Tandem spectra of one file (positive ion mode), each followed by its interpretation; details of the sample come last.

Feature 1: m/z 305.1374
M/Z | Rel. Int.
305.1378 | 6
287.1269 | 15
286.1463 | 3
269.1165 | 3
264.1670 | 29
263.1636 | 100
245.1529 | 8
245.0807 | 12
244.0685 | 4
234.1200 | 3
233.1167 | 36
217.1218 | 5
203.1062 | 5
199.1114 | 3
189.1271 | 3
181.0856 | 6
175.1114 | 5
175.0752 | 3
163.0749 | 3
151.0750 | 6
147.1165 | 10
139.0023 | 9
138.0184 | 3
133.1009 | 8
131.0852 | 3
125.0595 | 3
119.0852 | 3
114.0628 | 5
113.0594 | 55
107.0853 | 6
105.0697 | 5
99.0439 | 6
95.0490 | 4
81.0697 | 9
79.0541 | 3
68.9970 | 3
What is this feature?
Ion C17H21O5+, likely [M+H]+ of C17H20O5; structure open. Much of the strong signal is not assigned to this ion. tR 255 s.

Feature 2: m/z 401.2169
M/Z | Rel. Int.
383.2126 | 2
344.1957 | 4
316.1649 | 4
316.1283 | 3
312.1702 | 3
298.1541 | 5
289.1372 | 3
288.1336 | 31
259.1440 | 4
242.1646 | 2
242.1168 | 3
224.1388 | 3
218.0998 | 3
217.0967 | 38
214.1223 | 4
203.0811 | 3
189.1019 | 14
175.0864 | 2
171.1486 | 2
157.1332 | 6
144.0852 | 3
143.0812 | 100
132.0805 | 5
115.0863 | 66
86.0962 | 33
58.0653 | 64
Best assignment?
Tentatively CC(C)CC1NC(=O)C(C)N(C)C(=O)CNC(=O)C(=Cc2ccccc2)NC1=O or a related isomer (C21H28N4O4, [M+H]+). (p = 0.51). tR 255 s.
Structure candidates for C21H28N4O4 [M+H]+, most likely first: CC(C)CC1NC(=O)C(C)N(C)C(=O)CNC(=O)C(=Cc2ccccc2)NC1=O (28%); other (72%)
Peaks: 344.1957 C19H26N3O3+; 316.1649 C17H22N3O3+; 298.1541 C17H20N3O2+; 288.1336 C15H18N3O3+; 259.1440 C15H19N2O2+; 217.0967 C12H13N2O2+; 214.1223 C14H16NO+; 189.1019 C11H13N2O+; 157.1332 C8H17N2O+; 143.0812 C6H11N2O2+; 132.0805 C9H10N+; 115.0863 C5H11N2O+; 86.0962 C5H12N+; 58.0653 C3H8N+

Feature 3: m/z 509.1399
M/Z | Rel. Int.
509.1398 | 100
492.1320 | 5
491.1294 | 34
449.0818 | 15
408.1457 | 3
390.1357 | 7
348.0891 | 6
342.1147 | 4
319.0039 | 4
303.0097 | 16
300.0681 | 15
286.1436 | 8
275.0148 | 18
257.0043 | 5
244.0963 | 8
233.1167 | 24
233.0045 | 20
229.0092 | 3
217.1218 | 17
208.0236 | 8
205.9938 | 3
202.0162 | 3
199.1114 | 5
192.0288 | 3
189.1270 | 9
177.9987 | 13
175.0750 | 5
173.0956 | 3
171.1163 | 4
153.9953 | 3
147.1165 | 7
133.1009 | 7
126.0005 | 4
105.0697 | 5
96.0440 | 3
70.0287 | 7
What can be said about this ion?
Ion C25H26NaO10+, likely [M+Na]+ of C25H26O10; structure open. This scan alone may not settle the call. (p = 0.82). tR 256 s.
Peaks: 509.1398 C25H26NaO10+ (precursor); 491.1294 C25H24NaO9+; 449.0818 C22H18NaO9+; 303.0097 C12H8NaO8+; 275.0148 C11H8NaO7+; 257.0043 C11H6NaO6+; 233.1167 C14H17O3+; 233.0045 C9H6NaO6+; 217.1218 C14H17O2+; 199.1114 C14H15O+; 189.1270 C13H17O+; 175.0750 C11H11O2+; 173.0956 C12H13O+; 171.1163 C13H15+; 147.1165 C11H15+; 133.1009 C10H13+; 105.0697 C8H9+

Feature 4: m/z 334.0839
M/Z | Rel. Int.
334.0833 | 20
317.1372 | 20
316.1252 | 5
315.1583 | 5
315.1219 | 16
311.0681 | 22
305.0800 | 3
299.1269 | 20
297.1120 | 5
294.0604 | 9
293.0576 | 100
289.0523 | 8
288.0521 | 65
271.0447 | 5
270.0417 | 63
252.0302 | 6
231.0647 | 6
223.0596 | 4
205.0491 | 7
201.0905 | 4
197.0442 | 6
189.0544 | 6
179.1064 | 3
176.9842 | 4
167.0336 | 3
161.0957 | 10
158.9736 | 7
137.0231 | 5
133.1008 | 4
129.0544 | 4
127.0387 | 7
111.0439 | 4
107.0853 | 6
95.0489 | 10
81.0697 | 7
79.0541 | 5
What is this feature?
Likely metal adduct ion. (p = 0.63). tR 256 s.

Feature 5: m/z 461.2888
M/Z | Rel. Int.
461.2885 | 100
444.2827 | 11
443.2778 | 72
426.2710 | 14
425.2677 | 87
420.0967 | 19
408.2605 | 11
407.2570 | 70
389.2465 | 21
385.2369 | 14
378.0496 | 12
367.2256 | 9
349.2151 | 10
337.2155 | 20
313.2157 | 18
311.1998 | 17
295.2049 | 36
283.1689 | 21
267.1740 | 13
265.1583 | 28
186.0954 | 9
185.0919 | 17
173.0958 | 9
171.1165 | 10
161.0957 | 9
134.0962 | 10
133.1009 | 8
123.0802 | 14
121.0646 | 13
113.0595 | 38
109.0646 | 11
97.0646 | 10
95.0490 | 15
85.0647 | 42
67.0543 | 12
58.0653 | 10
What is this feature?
Ion C27H41O6+, likely [M+H]+ of C27H40O6; structure open. (p = 0.75). tR 258 s.
Peaks: 461.2885 C27H41O6+ (precursor); 443.2778 C27H39O5+; 425.2677 C27H37O4+; 407.2570 C27H35O3+; 389.2465 C27H33O2+; 385.2369 C24H33O4+; 367.2256 C24H31O3+; 349.2151 C24H29O2+; 313.2157 C21H29O2+; 311.1998 C21H27O2+; 295.2049 C21H27O+; 283.1689 C19H23O2+; 267.1740 C19H23O+; 173.0958 C12H13O+; 171.1165 C13H15+; 161.0957 C11H13O+; 133.1009 C10H13+; 123.0802 C8H11O+; 121.0646 C8H9O+; 113.0595 C6H9O2+; 109.0646 C7H9O+; 97.0646 C6H9O+; 95.0490 C6H7O+; 85.0647 C5H9O+; 67.0543 C5H7+

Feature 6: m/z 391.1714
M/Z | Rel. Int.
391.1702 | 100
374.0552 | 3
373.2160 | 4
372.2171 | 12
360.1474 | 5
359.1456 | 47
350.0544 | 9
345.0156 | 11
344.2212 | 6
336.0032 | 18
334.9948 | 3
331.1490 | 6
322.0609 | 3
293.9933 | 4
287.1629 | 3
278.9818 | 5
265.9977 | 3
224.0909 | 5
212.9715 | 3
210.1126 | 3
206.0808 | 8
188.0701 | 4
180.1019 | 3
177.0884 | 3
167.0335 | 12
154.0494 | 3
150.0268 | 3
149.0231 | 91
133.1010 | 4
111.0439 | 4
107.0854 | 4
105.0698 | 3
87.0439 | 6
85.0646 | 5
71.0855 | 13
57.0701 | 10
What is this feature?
Ion C19H28NaO7+, likely [M+Na]+ of C19H28O7; structure open. (p = 0.77). tR 258 s.
Peaks: 391.1702 C19H28NaO7+ (precursor); 359.1456 C18H24NaO6+; 167.0335 C8H7O4+; 149.0231 C8H5O3+; 133.1010 C10H13+; 111.0439 C6H7O2+; 87.0439 C4H7O2+; 85.0646 C5H9O+; 71.0855 C5H11+; 57.0701 C4H9+

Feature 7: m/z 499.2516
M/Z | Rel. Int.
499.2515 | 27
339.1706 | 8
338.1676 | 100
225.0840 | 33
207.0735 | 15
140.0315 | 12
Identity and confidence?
Best ion formula, uncertain: C24H36N4NaO6+. (p = 0.54). tR 258 s.
Peaks: 499.2515 C24H36N4NaO6+ (precursor); 338.1676 C14H25N3NaO5+; 225.0840 C8H14N2NaO4+; 207.0735 C8H12N2NaO3+; 140.0315 C4H7NNaO3+

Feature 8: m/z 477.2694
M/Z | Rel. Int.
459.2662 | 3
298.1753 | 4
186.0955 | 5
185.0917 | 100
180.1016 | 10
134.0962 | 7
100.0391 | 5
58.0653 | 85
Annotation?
Fragments with one fitting formula: 134.0962 C9H12N+, 100.0391 C4H6NO2+, 58.0653 C3H8N+. Formula candidates: C24H37N4O6+ (83% of fragment height). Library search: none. tR 259 s.

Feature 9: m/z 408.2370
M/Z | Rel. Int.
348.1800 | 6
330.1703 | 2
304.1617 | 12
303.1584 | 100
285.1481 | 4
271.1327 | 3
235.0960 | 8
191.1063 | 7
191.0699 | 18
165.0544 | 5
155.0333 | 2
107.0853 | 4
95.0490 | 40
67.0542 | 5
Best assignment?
Best ion formula, uncertain: C22H34NO6+. (p = 0.78). tR 259 s.
Peaks: 348.1800 C19H26NO5+; 303.1584 C18H23O4+; 235.0960 C13H15O4+; 191.1063 C12H15O2+; 191.0699 C11H11O3+; 165.0544 C9H9O3+; 95.0490 C6H7O+; 67.0542 C5H7+

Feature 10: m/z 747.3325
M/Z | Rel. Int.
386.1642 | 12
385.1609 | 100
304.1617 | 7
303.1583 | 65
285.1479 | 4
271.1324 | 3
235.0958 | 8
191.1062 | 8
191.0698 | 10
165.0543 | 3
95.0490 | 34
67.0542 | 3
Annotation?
Fragments with one fitting formula: 95.0490 C6H7O+. Formula candidates: C37H51N2O14+ (98% of fragment height). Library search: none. tR 259 s.

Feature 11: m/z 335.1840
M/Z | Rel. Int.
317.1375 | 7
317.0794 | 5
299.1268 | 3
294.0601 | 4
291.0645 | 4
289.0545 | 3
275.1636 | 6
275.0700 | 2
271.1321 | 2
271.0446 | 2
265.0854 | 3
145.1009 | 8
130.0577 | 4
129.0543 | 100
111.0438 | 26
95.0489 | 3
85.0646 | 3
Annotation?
Best ion formula, uncertain: C19H27O5+. (p = 0.60). tR 259 s.
Peaks: 275.1636 C17H23O3+; 145.1009 C11H13+; 129.0543 C6H9O3+; 111.0438 C6H7O2+

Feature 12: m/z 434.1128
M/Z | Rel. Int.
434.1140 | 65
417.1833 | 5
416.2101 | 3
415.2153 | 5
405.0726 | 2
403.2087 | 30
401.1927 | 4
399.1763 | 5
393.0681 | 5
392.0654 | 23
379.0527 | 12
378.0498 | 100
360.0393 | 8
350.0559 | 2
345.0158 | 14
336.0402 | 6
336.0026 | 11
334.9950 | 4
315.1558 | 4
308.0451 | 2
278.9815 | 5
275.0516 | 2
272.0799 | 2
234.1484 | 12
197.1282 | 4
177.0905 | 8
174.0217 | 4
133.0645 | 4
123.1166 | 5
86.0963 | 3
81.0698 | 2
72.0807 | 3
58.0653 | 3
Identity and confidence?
Mass differences fit C3H6 to 392.0654, C4H8 to 378.0498. No confident formula. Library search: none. tR 260 s.

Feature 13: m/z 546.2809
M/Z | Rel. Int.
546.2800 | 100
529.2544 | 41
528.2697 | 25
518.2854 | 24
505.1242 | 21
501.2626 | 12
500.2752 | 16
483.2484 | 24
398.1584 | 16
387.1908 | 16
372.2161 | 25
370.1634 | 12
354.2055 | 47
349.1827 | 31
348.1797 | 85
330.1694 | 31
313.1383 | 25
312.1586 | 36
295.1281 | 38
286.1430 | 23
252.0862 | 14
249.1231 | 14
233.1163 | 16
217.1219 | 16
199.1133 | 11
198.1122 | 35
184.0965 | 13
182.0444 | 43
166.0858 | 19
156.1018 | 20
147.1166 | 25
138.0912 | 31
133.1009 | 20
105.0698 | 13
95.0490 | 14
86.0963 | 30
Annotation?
Mass differences fit NH3 to 529.2544, H2O to 528.2697, CO to 518.2854, CH2O2 to 500.2752. Formula candidates: C28H40N3O8+ (96% of fragment height). Top candidate: [M+H]+ of C28H39N3O8. Under C28H40N3O8+: peaks explained: 529.2544 C28H37N2O8+, 528.2697 C28H38N3O7+, 518.2854 C27H40N3O7+, 500.2752 C27H38N3O6+, 483.2484 C27H35N2O6+, 398.1584 C22H24NO6+, 387.1908 C21H27N2O5+, 372.2161 C22H30NO4+, 370.1634 C21H24NO5+, 354.2055 C22H28NO3+, 348.1797 C19H26NO5+, 330.1694 C19H24NO4+, 313.1383 C14H21N2O6+, 312.1586 C19H22NO3+, 295.1281 C14H19N2O5+, 286.1430 C17H20NO3+, 252.0862 C12H14NO5+, 249.1231 C13H17N2O3+, 233.1163 C14H17O3+, 217.1219 C14H17O2+, 198.1122 C10H16NO3+, 184.0965 C9H14NO3+, 182.0444 C8H8NO4+, 166.0858 C9H12NO2+, 156.1018 C8H14NO2+, 147.1166 C11H15+, 138.0912 C8H12NO+, 133.1009 C10H13+, 105.0698 C8H9+, 95.0490 C6H7O+, 86.0963 C5H12N+. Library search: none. tR 260 s.

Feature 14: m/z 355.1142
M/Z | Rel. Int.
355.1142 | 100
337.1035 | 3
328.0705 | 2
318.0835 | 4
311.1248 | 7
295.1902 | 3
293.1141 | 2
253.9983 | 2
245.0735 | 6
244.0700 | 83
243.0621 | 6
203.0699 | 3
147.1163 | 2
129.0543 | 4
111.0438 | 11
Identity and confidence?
Ion C18H20NaO6+, likely [M+Na]+ of C18H20O6; structure open. (p = 0.90). tR 261 s.
Peaks: 355.1142 C18H20NaO6+ (precursor); 311.1248 C17H20NaO4+; 244.0700 C12H13NaO4+•; 243.0621 C12H12NaO4+; 129.0543 C6H9O3+; 111.0438 C6H7O2+

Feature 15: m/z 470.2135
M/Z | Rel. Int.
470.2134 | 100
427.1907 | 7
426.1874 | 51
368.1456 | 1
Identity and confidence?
Ion C24H33NNaO7+, likely [M+Na]+ of C24H33NO7; structure open. (p = 0.81). tR 261 s.
Peaks: 470.2134 C24H33NNaO7+ (precursor); 426.1874 C22H29NNaO6+

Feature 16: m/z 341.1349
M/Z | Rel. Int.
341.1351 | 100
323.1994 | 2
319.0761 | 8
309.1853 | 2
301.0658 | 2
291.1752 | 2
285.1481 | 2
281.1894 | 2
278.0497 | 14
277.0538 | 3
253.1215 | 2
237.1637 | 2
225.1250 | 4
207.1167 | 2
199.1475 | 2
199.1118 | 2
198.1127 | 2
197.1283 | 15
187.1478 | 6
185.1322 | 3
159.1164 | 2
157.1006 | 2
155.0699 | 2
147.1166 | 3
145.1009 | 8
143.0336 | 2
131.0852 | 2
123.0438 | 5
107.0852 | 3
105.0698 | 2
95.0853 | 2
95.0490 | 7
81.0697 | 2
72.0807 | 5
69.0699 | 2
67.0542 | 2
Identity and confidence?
Ion C18H22NaO5+, likely [M+Na]+ of C18H22O5; structure open. This scan alone may not settle the call. (p = 0.86). tR 261 s.
Peaks: 341.1351 C18H22NaO5+ (precursor); 253.1215 C17H17O2+; 225.1250 C14H18NaO+; 207.1167 C16H15+; 199.1475 C15H19+; 199.1118 C14H15O+; 187.1478 C14H19+; 185.1322 C14H17+; 159.1164 C12H15+; 157.1006 C12H13+; 155.0699 C8H11O3+; 147.1166 C11H15+; 145.1009 C11H13+; 143.0336 C6H7O4+; 131.0852 C10H11+; 123.0438 C7H7O2+; 107.0852 C8H11+; 105.0698 C8H9+; 95.0853 C7H11+; 95.0490 C6H7O+; 81.0697 C6H9+; 69.0699 C5H9+; 67.0542 C5H7+

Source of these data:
Organism or sample type: Alternaria
MS platform: Q Exactive
Time: 3 weeks
Material: fungal culture extract
Extract: ethyl acetate
Method: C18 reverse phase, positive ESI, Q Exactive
Data set: Chemical and Genetic Fungal Diversity
Tags: LCMS, ALTERNARIA
